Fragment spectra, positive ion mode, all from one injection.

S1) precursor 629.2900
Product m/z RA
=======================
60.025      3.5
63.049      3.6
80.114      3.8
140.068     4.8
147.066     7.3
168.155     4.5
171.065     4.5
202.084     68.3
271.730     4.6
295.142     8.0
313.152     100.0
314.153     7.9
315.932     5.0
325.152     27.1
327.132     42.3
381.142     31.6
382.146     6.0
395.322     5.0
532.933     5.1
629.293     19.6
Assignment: Likely formula C33H42N4O7 ([M+Na]+, ion C33H42N4NaO7+). RT 4.5 min.

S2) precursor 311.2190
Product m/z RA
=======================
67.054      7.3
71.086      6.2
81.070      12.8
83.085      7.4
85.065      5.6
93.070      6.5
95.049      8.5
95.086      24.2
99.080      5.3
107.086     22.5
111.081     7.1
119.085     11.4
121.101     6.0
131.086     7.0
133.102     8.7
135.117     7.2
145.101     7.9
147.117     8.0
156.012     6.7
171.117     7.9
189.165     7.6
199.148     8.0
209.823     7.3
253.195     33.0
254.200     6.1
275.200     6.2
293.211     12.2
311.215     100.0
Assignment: Low-mass fragments fit 107.086 C8H11+, 95.086 C7H11+, 95.049 C6H7O+, 83.085 C6H11+, 81.070 C6H9+. No confident formula. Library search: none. RT 4.6 min.

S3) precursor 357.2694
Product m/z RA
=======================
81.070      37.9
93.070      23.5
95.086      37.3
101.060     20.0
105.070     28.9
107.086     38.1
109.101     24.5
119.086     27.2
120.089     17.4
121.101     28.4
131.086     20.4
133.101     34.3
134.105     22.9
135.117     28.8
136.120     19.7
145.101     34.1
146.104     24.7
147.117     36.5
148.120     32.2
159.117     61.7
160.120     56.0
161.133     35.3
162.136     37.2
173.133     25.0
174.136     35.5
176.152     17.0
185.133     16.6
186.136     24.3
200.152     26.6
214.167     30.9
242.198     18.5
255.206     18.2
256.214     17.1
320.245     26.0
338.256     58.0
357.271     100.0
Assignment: Low-mass fragments fit 147.117 C11H15+, 133.101 C10H13+, 107.086 C8H11+, 95.086 C7H11+, 81.070 C6H9+. No confident formula. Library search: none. RT 4.6 min.

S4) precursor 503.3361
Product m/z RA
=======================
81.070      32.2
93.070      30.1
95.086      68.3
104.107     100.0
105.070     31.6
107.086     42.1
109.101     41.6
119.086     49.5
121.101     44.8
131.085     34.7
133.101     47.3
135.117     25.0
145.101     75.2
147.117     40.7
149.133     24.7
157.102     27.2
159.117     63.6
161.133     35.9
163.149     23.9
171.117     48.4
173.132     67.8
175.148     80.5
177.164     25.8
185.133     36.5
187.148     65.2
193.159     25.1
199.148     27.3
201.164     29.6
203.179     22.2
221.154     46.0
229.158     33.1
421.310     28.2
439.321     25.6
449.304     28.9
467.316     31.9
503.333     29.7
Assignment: Losses from the precursor: 2 H2O to 467.316, 3 H2O to 449.304, CH2O2 + H2O to 439.321. Ion formula C30H47O6+; adduct and structure open. Likely class: Prenol lipids. RT 4.6 min.

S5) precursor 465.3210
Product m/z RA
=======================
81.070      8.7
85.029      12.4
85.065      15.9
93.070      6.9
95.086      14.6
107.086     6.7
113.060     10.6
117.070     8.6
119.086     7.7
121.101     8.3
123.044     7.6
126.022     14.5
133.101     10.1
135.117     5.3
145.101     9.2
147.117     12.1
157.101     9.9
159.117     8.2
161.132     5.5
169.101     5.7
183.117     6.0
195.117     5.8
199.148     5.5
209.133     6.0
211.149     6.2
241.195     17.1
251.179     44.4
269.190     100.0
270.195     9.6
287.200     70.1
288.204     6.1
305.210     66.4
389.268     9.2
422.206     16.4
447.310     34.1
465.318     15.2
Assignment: Losses from the precursor: H2O to 447.310. Likely formula C27H44O6 ([M+H]+, ion C27H45O6+). RT 4.7 min.

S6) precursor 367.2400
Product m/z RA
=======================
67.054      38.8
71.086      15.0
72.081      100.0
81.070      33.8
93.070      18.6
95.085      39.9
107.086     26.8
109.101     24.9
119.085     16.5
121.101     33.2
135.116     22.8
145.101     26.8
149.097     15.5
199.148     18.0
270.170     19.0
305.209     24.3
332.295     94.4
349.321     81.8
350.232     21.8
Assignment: Low-mass fragments fit 121.101 C9H13+, 95.085 C7H11+, 81.070 C6H9+, 72.081 C4H10N+, 67.054 C5H7+. No confident formula. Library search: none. RT 4.8 min.

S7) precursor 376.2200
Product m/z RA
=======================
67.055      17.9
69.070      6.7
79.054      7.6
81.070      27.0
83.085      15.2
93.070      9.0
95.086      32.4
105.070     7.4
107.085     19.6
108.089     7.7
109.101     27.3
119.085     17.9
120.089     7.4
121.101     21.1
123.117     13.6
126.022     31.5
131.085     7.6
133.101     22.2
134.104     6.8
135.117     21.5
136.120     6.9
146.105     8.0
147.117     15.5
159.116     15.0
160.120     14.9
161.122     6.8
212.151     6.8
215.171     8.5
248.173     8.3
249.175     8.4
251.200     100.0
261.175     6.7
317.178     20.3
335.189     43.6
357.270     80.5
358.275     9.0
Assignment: Low-mass fragments fit 135.117 C10H15+, 133.101 C10H13+, 109.101 C8H13+, 95.086 C7H11+, 81.070 C6H9+. No confident formula. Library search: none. RT 4.9 min.

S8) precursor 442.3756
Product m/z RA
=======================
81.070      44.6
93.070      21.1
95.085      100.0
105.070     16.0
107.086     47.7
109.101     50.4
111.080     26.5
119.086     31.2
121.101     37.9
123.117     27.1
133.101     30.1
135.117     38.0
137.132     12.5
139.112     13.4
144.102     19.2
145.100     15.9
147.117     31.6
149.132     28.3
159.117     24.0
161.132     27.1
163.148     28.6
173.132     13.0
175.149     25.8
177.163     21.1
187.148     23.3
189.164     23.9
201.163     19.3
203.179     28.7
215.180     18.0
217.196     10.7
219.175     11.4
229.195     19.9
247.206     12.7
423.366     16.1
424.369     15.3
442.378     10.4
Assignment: Ion formula C30H49O2+; adduct and structure open. What was isolated is the M+1 isotope of that ion. RT 5.0 min.

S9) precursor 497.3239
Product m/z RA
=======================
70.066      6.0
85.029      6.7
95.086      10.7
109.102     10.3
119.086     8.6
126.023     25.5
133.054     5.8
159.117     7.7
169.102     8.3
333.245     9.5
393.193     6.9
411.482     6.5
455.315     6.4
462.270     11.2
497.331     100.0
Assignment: Losses from the precursor: C2H2O to 455.315. Low-mass fragments fit 169.102 C13H13+, 159.117 C12H15+, 119.086 C9H11+, 109.102 C8H13+, 95.086 C7H11+. No confident formula. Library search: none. RT 5.2 min.

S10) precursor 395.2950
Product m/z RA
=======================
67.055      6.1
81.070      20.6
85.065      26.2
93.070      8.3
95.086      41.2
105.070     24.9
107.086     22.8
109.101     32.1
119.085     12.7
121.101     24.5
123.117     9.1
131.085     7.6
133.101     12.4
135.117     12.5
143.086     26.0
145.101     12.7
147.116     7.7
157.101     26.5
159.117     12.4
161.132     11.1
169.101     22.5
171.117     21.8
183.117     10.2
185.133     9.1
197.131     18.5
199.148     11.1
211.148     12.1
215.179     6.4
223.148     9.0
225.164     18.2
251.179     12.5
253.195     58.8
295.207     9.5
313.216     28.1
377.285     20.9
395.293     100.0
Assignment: Losses from the precursor: H2O to 377.285. Ion formula C27H39O2+; adduct and structure open. Likely class: Steroids and steroid derivatives. A better scan would help confirm this. RT 5.5 min.

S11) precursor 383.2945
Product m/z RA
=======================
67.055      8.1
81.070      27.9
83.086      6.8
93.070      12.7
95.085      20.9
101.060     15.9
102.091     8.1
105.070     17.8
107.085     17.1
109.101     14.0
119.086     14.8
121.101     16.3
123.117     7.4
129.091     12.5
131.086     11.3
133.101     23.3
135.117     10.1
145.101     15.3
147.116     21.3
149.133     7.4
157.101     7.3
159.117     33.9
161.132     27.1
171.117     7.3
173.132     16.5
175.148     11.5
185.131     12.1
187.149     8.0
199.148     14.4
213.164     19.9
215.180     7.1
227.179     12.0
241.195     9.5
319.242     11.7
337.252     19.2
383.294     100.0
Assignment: Losses from the precursor: C2H6O to 337.252. Likely formula C26H42O4 ([M+H-2H2O]+, ion C26H39O2+). RT 5.6 min.
Ranked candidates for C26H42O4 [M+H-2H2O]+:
CCOC(=O)CCC(C)C1CCC2C3C(O)CC4=CC(O)CCC4(C)C3CCC12C (in silico) 0.15
other 0.85

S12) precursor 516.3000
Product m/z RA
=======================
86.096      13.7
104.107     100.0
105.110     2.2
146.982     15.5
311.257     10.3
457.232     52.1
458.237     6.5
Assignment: Low-mass fragments fit 104.107 C5H14NO+, 86.096 C5H12N+. Commonly read as 104.107 (choline), though other structures fit. No confident formula. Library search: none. RT 5.8 min.

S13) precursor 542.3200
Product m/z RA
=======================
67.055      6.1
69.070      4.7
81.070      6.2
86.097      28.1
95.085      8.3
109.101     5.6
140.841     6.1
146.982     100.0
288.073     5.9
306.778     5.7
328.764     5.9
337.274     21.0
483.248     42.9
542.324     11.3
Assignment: Losses from the precursor: C3H9N to 483.248. Probably LPC 18:2, C26H50NO7P, as [M+Na]+. RT 6.0 min.

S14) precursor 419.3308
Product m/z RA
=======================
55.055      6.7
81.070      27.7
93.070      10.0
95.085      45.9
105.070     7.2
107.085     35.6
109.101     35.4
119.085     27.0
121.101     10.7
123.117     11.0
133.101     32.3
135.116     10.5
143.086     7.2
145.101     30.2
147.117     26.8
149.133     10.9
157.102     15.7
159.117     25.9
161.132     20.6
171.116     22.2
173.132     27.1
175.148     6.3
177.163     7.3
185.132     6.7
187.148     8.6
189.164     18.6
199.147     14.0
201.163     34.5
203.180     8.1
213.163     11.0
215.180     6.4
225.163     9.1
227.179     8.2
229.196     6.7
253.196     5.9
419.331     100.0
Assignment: Ion formula probably C30H43O+. RT 6.1 min.

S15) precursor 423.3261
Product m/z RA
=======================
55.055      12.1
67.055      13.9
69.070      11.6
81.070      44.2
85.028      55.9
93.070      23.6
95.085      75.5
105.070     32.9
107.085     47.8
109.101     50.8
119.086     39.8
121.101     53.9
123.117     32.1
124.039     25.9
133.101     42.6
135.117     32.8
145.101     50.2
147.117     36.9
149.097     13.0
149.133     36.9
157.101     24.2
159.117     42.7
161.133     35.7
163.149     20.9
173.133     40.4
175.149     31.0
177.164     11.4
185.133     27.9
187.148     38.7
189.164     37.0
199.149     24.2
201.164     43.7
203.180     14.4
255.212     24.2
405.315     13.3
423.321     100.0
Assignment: Losses from the precursor: H2O to 405.315. Low-mass fragments fit 145.101 C11H13+, 121.101 C9H13+, 109.101 C8H13+, 95.085 C7H11+, 85.028 C4H5O2+. No confident formula. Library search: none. RT 6.2 min.

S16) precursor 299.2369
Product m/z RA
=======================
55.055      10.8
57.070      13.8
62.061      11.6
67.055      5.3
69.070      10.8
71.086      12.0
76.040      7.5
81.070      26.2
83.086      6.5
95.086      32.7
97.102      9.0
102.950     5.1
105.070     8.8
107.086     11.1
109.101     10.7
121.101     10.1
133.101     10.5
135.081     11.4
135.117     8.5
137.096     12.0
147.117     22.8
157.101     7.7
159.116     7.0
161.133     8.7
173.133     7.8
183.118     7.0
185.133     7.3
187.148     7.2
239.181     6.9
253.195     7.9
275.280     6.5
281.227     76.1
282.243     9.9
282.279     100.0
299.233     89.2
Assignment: Losses from the precursor: H2O to 281.227. Low-mass fragments fit 147.117 C11H15+, 95.086 C7H11+, 81.070 C6H9+, 71.086 C5H11+, 57.070 C4H9+. No confident formula. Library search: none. RT 6.2 min.

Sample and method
Source: Mus musculus
Acquired on: Q Exactive
Preparation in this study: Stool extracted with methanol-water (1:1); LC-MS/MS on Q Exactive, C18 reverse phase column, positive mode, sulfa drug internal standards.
Sample: sleep: ad libitum; latitude and longitude as deposited: 42.06 N, 87.67 W; extract: methanol-water (1:1); time: necropsy; strain: C57BL/6N; treatment: MV; material: stool; method: C18 reverse phase, positive mode, Q Exactive
Data set: ONR Primary - Stool
Accession: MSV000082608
